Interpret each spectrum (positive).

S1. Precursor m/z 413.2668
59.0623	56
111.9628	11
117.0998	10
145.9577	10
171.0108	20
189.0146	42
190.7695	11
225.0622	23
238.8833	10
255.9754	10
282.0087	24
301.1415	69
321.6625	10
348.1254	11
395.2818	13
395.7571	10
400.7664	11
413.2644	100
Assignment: Best ion formula, uncertain: C24H38NaO4+. Retention time: 204 s.

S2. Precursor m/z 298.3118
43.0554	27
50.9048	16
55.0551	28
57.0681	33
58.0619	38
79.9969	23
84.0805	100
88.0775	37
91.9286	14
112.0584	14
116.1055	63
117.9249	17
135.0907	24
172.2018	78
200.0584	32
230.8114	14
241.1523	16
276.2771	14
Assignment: Fragments with one fitting formula: 84.0805 C5H10N+. Commonly read as 84.0805 (lysine or pipecolate immonium), though other structures fit. Retention time: 192 s.

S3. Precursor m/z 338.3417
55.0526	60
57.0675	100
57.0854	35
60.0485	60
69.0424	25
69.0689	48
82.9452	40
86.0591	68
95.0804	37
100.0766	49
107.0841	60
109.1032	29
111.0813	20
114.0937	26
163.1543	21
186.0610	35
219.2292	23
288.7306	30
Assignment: Composition C22H44NO+; not identified further. A better scan would help confirm this. Some main peaks are unassigned, so the spectrum may be mixed. Retention time: 223 s.

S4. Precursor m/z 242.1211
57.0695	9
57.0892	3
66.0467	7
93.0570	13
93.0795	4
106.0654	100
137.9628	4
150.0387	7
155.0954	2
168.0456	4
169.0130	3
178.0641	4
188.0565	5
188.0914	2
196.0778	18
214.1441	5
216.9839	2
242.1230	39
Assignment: Likely formula C12H19NO2S ([M+H]+, ion C12H20NO2S+). A better scan would help confirm this. (p = 0.90). Retention time: 240 s.
Annotated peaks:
- 57.0695 C4H9+
- 93.0570 C6H7N+•
- 106.0654 C7H8N+
- 196.0778 C10H14NOS+ loss of C2H6O

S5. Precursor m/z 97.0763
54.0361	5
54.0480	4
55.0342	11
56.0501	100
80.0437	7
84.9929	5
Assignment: Composition C5H9N2+; not identified further. A better scan would help confirm this. (p = 0.98). Retention time: 225 s.
Annotated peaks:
- 56.0501 C3H6N+ loss of C2H3N

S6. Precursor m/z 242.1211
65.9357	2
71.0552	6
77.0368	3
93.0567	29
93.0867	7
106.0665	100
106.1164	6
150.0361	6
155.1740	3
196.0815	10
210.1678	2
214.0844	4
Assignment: Best ion formula, uncertain: C12H20NO2S+. The call may need more than this one scan. Retention time: 223 s.

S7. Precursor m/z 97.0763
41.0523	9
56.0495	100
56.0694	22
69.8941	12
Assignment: Best ion formula, uncertain: C5H9N2+. (p = 0.59). Retention time: 209 s.
Annotated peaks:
- 56.0495 C3H6N+ loss of C2H3N

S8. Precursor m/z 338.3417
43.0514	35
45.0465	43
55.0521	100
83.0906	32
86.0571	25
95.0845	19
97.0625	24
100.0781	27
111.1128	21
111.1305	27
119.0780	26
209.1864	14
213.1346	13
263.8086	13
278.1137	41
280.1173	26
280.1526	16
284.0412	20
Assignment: Best ion formula, uncertain: C22H44NO+. A better scan would help confirm this. Some main peaks are unassigned, so the spectrum may be mixed. Retention time: 239 s.

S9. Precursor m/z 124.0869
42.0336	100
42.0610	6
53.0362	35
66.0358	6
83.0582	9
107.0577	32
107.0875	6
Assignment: Tentatively 3,3'-Iminobispropanenitrile, N#CCCNCCC#N (C6H9N3, [M+H]+). A better scan would help confirm this. (p = 0.58). Retention time: 236 s.
Annotated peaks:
- 42.0336 C2H4N+ loss of C4H6N2
Ranked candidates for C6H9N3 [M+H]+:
- 3,3'-Iminobispropanenitrile, N#CCCNCCC#N: 58%
- other: 42%

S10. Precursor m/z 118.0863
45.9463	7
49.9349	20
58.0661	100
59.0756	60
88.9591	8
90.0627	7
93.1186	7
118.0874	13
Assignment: Best ion formula, uncertain: C5H12NO2+. Retention time: 216 s.

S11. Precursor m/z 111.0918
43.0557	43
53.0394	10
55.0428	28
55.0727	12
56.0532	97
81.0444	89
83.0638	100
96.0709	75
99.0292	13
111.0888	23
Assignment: Composition C6H11N2+; not identified further. Some main peaks are unassigned, so the spectrum may be mixed. Retention time: 213 s.

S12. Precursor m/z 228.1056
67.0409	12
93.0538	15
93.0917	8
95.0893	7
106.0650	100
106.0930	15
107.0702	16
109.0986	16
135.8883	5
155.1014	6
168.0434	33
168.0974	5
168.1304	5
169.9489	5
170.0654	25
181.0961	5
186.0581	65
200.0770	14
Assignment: Best ion formula, uncertain: C11H18NO2S+. The call may need more than this one scan. (p = 0.79). Retention time: 231 s.
Annotated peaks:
- 106.0650 C7H8N+
- 186.0581 C8H12NO2S+ loss of C3H6

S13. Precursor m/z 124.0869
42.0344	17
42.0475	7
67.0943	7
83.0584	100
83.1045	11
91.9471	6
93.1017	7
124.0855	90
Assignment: Composition C6H10N3+; not identified further. A better scan would help confirm this. Some main peaks are unassigned, so the spectrum may be mixed. Retention time: 199 s.

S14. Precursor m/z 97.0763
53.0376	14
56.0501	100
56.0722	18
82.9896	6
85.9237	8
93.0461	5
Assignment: Composition C5H9N2+; not identified further. A better scan would help confirm this. (p = 0.97). Retention time: 216 s.
Annotated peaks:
- 53.0376 C4H5+ loss of CH4N2
- 56.0501 C3H6N+ loss of C2H3N

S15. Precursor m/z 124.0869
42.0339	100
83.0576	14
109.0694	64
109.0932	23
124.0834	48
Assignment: Best ion formula, uncertain: C6H10N3+. Retention time: 225 s.

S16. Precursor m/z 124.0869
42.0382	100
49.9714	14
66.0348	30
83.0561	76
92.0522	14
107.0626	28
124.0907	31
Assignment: Composition C6H10N3+; not identified further. A better scan would help confirm this. Some main peaks are unassigned, so the spectrum may be mixed. Retention time: 216 s.

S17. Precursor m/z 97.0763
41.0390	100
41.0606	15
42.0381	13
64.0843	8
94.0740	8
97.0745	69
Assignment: Best ion formula, uncertain: C5H9N2+. (p = 0.52). Retention time: 236 s.
Annotated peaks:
- 41.0390 C3H5+ loss of C2H4N2
- 97.0745 C5H9N2+ precursor

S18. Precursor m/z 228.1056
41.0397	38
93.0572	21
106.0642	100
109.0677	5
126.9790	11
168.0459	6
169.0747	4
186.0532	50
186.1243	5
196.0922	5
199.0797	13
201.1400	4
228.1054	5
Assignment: Best ion formula, uncertain: C11H18NO2S+. The call may need more than this one scan. (p = 0.79). Retention time: 192 s.
Annotated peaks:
- 93.0572 C6H7N+•
- 106.0642 C7H8N+
- 228.1054 C11H18NO2S+ precursor

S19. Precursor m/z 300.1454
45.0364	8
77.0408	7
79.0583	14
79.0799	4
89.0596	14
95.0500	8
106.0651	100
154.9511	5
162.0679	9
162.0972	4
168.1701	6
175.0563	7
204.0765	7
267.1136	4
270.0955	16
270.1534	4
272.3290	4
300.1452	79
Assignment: Fragments with one fitting formula: 106.0651 C7H8N+, 89.0596 C4H9O2+. Retention time: 215 s.

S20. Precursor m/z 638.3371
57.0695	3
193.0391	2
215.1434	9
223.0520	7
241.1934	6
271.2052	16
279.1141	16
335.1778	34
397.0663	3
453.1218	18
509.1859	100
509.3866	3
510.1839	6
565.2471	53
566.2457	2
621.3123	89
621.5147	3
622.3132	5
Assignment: Best ion formula, uncertain: C33H54NO7P2+. Retention time: 219 s.

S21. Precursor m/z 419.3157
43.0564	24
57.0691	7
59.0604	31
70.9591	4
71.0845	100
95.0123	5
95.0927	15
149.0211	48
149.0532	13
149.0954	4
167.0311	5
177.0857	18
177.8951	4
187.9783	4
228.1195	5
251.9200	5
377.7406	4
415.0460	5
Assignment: Composition C26H43O4+; not identified further. A better scan would help confirm this. Some main peaks are unassigned, so the spectrum may be mixed. Retention time: 237 s.

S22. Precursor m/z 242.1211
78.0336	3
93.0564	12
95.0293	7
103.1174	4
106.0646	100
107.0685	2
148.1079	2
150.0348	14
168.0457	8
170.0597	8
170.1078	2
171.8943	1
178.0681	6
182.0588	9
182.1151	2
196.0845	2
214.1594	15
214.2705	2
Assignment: Best ion formula, uncertain: C12H20NO2S+. The call may need more than this one scan. (p = 0.74). Retention time: 215 s.
Annotated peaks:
- 93.0564 C6H7N+•
- 106.0646 C7H8N+
- 178.0681 C10H12NS+ loss of C2H8O2

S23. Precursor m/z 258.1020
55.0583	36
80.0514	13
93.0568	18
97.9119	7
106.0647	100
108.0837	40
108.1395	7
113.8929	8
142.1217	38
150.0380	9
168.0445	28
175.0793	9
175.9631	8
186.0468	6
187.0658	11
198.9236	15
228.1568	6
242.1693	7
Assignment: No confident match or formula. Retention time: 239 s.

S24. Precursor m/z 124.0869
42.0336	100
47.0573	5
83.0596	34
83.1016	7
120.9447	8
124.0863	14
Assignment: Best ion formula, uncertain: C6H10N3+. (p = 0.52). Retention time: 208 s.
Annotated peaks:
- 42.0336 C2H4N+ loss of C4H6N2
- 83.0596 C4H7N2+ loss of C2H3N
- 124.0863 C6H10N3+ precursor

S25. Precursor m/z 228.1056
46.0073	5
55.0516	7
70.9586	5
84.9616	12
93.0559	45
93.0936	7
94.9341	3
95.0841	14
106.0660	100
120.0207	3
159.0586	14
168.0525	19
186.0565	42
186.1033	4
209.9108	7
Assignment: Best ion formula, uncertain: C11H18NO2S+. The call may need more than this one scan. Retention time: 239 s.

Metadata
Source: Mus musculus
Method: Q-TOF positive mode, MS/MS, CSH column
Dataset: Metabolomics Workbench ST000321 - GNPS - Effects of LGG on current drinkers gut metabolism
